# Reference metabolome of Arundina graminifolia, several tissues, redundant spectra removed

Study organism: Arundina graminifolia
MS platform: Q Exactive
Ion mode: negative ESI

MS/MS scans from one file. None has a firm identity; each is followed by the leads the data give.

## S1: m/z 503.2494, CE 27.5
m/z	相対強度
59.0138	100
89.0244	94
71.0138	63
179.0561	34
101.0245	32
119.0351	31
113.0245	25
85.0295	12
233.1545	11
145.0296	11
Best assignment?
By mass alone: 119.0351 C4H7O4-, 113.0245 C5H5O3-, 101.0245 C4H5O3-, 89.0244 C3H5O3-, 85.0295 C4H5O2-, 71.0138 C3H3O2-, 59.0138 C2H3O2-. No formula scored well. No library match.

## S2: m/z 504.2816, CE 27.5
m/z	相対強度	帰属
61.9883	100
268.2362	29
267.2330	21	C17H31O2-
255.2328	19	C16H31O2-
279.2330	13	C18H31O2-
112.9881	8	C4HO4-
71.0138	6	C3H3O2-
249.0616	5	C9H13O8-
113.0245	4	C5H5O3-
59.0138	4	C2H3O2-
What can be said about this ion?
Ion formula probably C24H42NO10-.

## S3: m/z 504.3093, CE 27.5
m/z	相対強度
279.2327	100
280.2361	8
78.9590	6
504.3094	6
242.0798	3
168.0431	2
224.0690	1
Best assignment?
Ion C25H47NO7P-, likely [M-H]- of C25H48NO7P; structure open.

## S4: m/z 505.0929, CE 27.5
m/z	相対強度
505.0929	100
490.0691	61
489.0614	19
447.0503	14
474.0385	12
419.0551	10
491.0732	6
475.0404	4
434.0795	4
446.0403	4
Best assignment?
Ion formula probably C30H17O8-.

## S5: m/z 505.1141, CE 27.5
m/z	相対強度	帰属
121.0296	100	C7H5O2-
417.0979	11	C24H17O7- (C3H4O3 lost)
505.1130	9	C27H21O10- (precursor)
313.0715	6
197.0607	3
122.0330	3
181.0659	3
225.0556	3
207.0446	1
490.0659	1
Which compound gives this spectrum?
Ion formula probably C27H21O10-.

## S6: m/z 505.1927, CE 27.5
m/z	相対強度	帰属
72.9931	100	C2HO3-
174.0168	37	C6H6O6-•
59.0138	11	C2H3O2-
387.1656	11
113.9959	8
61.9882	7
71.0138	7	C3H3O2-
156.0063	6
99.0088	5	C4H3O3-
87.0088	5	C3H3O3-
What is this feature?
Ion formula probably C22H33O13-.

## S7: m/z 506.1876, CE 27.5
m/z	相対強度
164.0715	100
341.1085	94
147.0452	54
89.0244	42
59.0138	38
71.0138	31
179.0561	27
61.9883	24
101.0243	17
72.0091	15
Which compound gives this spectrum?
By mass alone: 101.0243 C4H5O3-, 89.0244 C3H5O3-, 72.0091 C2H2NO2-, 71.0138 C3H3O2-, 59.0138 C2H3O2-. No formula scored well. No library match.

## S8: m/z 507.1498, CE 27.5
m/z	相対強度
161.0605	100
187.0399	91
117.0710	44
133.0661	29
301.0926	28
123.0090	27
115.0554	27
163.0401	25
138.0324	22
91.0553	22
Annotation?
By mass alone: 117.0710 C9H9-, 115.0554 C9H7-, 91.0553 C7H7-. No formula scored well. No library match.

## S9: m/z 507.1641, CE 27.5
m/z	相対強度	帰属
471.1868	100
59.0138	85	C2H3O2-
71.0139	82	C3H3O2-
283.0977	76
163.0761	75	C10H11O2-
267.0661	68	C16H11O4-
148.0530	65	C9H8O2-•
268.0737	62
61.9883	52
101.0245	40	C4H5O3-
What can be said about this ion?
Ion formula probably C22H32ClO11-.

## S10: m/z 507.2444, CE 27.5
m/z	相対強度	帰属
461.2389	100
71.0138	46	C3H3O2-
59.0138	30	C2H3O2-
101.0245	29	C4H5O3-
161.0457	27	C6H9O5-
85.0296	25	C4H5O2-
315.1813	25	C16H27O6- (C7H12O6 lost)
113.0245	21	C5H5O3-
211.1338	16	C12H19O3-
73.0294	14	C3H5O2-
Annotation?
Composition C23H39O12-; not identified further. Class: Prenol lipids.

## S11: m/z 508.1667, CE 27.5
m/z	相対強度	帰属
166.0509	100	C8H8NO3-
341.1081	16
184.0615	16	C8H10NO4-
59.0138	12	C2H3O2-
112.0406	12	C5H6NO2-
508.1675	11	C20H30NO14- (precursor)
71.0138	10	C3H3O2-
89.0245	9	C3H5O3-
124.0404	8	C6H6NO2-
61.9882	6
Identity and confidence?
Ion formula probably C20H30NO14-.

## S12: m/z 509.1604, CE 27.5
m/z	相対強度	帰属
509.1605	100	C31H25O7- (precursor)
494.1371	21	C30H22O7-•
451.1185	14	C28H19O6- (C3H6O lost)
475.1190	10	C30H19O6- (CH6O lost)
463.1197	8	C29H19O6- (C2H6O lost)
479.1140	7	C29H19O7- (C2H6 lost)
448.0943	7
461.1021	6
477.1337	6
476.1241	5
Annotation?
Ion formula probably C31H25O7-.

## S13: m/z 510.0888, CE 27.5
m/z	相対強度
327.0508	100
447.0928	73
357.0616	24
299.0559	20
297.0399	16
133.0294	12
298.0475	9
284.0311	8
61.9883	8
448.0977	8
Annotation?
Ion formula probably C21H20NO14-.

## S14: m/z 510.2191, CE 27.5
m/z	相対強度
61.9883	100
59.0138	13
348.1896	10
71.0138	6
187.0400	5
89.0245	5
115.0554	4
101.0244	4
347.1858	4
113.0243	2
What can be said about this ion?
By mass alone: 71.0138 C3H3O2-, 59.0138 C2H3O2-. No formula scored well. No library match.

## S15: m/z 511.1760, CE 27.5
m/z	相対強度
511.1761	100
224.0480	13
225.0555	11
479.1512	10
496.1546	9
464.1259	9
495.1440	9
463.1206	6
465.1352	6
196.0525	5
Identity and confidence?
Mass differences fit CH4O to 479.1512, C2H6O to 465.1352. Candidate ion formulas, none certain: C23H31N2O9S- (score 0.32, explains 79%). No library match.

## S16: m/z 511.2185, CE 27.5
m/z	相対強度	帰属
179.0350	100	C9H7O4-
107.0502	12	C7H7O-
112.9881	12	C4HO4-
61.9884	11
173.0086	8
182.9935	8
59.0137	8	C2H3O2-
99.0088	7	C4H3O3-
139.0039	6
71.0139	6	C3H3O2-
What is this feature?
Ion formula probably C25H35O11-.

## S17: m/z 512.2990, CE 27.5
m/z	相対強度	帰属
255.2329	100	C16H31O2-
494.2888	58	C23H45NO8P- (H2O lost)
78.9591	18	O3P-
152.9958	13	C3H6O5P-
256.2367	8
277.2173	6	C18H29O2-
495.2930	6
238.0487	5	C7H13NO6P-
96.9694	2
145.0294	2
Best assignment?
Ion formula probably C23H47NO9P-.
Ranked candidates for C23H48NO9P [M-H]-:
  0.12 CCCCCCCCCCCCCCCC(=O)OCC(O)COP(=O)(O)OCC(N)(CO)CO
  0.06 CCCCCCCCCCCCCCCC(=O)OC(CO)COP(=O)(O)OCC(N)(CO)CO
  0.82 not listed

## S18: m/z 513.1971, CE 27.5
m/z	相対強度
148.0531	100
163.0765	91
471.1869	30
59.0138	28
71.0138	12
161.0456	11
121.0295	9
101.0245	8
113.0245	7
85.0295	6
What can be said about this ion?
Mass differences fit C2H2O to 471.1869. By mass alone: 113.0245 C5H5O3-, 101.0245 C4H5O3-, 85.0295 C4H5O2-, 71.0138 C3H3O2-, 59.0138 C2H3O2-. No formula scored well. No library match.

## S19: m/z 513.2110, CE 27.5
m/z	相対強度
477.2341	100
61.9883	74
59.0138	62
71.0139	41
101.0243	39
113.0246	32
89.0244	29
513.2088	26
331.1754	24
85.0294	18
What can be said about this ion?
By mass alone: 113.0246 C5H5O3-, 101.0243 C4H5O3-, 89.0244 C3H5O3-, 85.0294 C4H5O2-, 71.0139 C3H3O2-, 59.0138 C2H3O2-. No formula scored well. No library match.

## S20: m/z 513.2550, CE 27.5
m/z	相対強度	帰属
75.0087	100	C2H3O3-
61.9883	4
59.0137	4	C2H3O2-
161.0604	3
72.9930	2
437.2396	2
162.0640	2
71.0138	2
117.0711	2
101.0245	1
Best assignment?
Ion formula probably C22H41O13-.
Ranked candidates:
  0.16 COC(=O)CCOCCOCCOCCOCCOCCOCCOCCOCCOCC(=O)O as [M-H]-
  0.04 O=C(O)CCOCCOCCOCCOCCOCCOCCOCCOCCOCCC(=O)O as [M-H]-
  0.03 Methyl cellulose, COCC1OC(OC2C(COC)OC(OC)C(OC)C2OC)C(OC)C(OC)C1OC as [M+CH3COO]-
  0.77 not listed

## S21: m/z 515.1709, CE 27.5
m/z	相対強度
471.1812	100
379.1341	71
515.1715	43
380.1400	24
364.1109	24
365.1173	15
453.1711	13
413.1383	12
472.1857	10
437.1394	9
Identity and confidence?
Mass differences fit CO2 to 471.1812. No formula scored well. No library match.

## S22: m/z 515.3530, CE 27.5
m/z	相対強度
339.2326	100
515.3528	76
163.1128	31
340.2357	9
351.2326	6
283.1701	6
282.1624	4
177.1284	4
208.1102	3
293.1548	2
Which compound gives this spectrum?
Ion C35H47O3-, likely [M-H]- of C35H48O3; structure open.

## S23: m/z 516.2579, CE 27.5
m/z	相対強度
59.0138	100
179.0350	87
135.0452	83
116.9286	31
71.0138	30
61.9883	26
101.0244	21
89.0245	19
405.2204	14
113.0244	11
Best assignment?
By mass alone: 113.0244 C5H5O3-, 101.0244 C4H5O3-, 89.0245 C3H5O3-, 71.0138 C3H3O2-, 59.0138 C2H3O2-. No formula scored well. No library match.

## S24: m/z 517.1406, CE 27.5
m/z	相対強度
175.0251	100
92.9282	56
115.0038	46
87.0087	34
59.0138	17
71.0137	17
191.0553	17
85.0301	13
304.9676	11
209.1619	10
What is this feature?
By mass alone: 115.0038 C4H3O4-, 87.0087 C3H3O3-, 85.0301 C4H5O2-, 71.0137 C3H3O2-, 59.0138 C2H3O2-. No formula scored well. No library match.

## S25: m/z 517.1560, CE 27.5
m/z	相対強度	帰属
175.0399	100	C10H7O3-
193.0504	91	C10H9O4-
160.0166	74
134.0374	66	C8H6O2-•
517.1558	57	C22H29O14- (precursor)
235.0611	28	C12H11O5-
132.0217	18
59.0138	14	C2H3O2-
191.0714	11	C11H11O3-
71.0138	11	C3H3O2-
Annotation?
Tentatively COc1cc(C=CC(=O)OCC2OC(CO)(OC3OC(CO)C(O)C(O)C3O)C(O)C2O)ccc1O or a related isomer (C22H30O14, [M-H]-). Class: Cinnamic acids and derivatives.
Ranked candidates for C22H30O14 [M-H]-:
  0.16 Arillatose B, COc1cc(C=CC(=O)OCC2OC(OC3(CO)OC(CO)C(O)C3O)C(O)C(O)C2O)ccc1O
  0.07 COc1cc(C=CC(=O)OCC2OC(CO)(OC3OC(CO)C(O)C(O)C3O)C(O)C2O)ccc1O
  0.77 not listed

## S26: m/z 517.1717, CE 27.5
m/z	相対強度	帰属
116.9286	100
175.0399	51	C10H7O3-
337.0928	44	C16H17O8- (C10H12O3 lost)
160.0166	44
115.9208	24
59.0138	19	C2H3O2-
146.0374	17	C9H6O2-•
179.0713	16	C10H11O3-
517.1719	15	C26H29O11- (precursor)
164.0478	12	C9H8O3-•
Which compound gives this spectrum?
Ion C26H29O11-, likely [M-H]- of C26H30O11; structure open.

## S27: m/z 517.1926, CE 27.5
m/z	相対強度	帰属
415.1606	100
59.0139	94	C2H3O2-
209.0816	79	C11H13O4-
179.0353	48	C9H7O4-
457.1762	43
194.0580	42
71.0138	29	C3H3O2-
101.0243	28	C4H5O3-
113.0241	24	C5H5O3-
85.0294	23	C4H5O2-
Which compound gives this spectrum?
Composition C23H33O13-; not identified further.
Ranked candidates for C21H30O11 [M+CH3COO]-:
  0.19 CC(=O)OC1C(OCc2ccccc2)OC(CO)C(O)C1OC1OC(C)C(O)C(O)C1O
  0.81 not listed

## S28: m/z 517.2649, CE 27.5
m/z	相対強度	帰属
99.0088	100	C4H3O3-
68.9982	43	C3HO2-
417.2492	25	C21H37O8- (C4H4O3 lost)
73.0295	17	C3H5O2-
71.0138	15	C3H3O2-
59.0138	13	C2H3O2-
161.0455	13	C6H9O5-
101.0244	11	C4H5O3-
113.0245	8	C5H5O3-
85.0295	8	C4H5O2-
Annotation?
Ion formula probably C25H41O11-.

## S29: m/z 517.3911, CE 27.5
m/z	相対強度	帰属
59.0138	100	C2H3O2-
280.2361	20
281.2395	20
279.2330	19	C18H31O2-
61.9882	4
152.9955	4
254.0955	4
443.2794	3
71.0140	3
78.9589	3
Annotation?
Ion formula probably C32H53O5-.

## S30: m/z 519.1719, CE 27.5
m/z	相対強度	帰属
127.0765	100	C7H11O2-
171.0663	62	C8H11O4-
59.0138	21	C2H3O2-
128.0797	3
519.1704	3	C22H31O14- (precursor)
162.0318	2
119.0503	2
172.0702	2
125.0244	2
163.0399	2
What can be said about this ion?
Tentatively CC(=O)OCC1OC(OC(CC(=O)O)(CC(C)C)C(=O)O)C(OC(C)=O)C(OC(C)=O)C1OC(C)=O or a related isomer (C22H32O14, [M-H]-).
Ranked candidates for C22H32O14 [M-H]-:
  0.62 CC(=O)OCC1OC(OC(CC(=O)O)(CC(C)C)C(=O)O)C(OC(C)=O)C(OC(C)=O)C1OC(C)=O
  0.38 not listed

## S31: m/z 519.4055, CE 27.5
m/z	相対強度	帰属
59.0138	100	C2H3O2-
78.9591	4
152.9958	4
61.9882	3
294.2514	3
281.2484	2
427.2745	2
368.0508	2
99.0267	2
151.8323	2
Which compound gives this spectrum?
Ion formula probably C32H55O5-.

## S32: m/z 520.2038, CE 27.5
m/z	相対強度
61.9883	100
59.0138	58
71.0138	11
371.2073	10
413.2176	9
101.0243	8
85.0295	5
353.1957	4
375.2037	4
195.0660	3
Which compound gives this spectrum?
By mass alone: 101.0243 C4H5O3-, 85.0295 C4H5O2-, 71.0138 C3H3O2-, 59.0138 C2H3O2-. No formula scored well. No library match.

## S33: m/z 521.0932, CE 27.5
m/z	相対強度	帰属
88.9881	100	C2HO4-
431.0971	40
311.0561	34	C17H11O6-
283.0612	18	C16H11O5-
61.9883	17
60.9931	15	CHO3-
59.0138	9	C2H3O2-
117.0345	4	C8H5O-
161.0242	3
312.0580	3
Annotation?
Ion formula probably C23H21O14-.

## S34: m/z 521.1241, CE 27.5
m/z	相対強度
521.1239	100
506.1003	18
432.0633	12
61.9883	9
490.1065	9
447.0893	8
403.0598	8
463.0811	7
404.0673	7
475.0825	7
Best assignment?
Ion formula probably C31H21O8-.
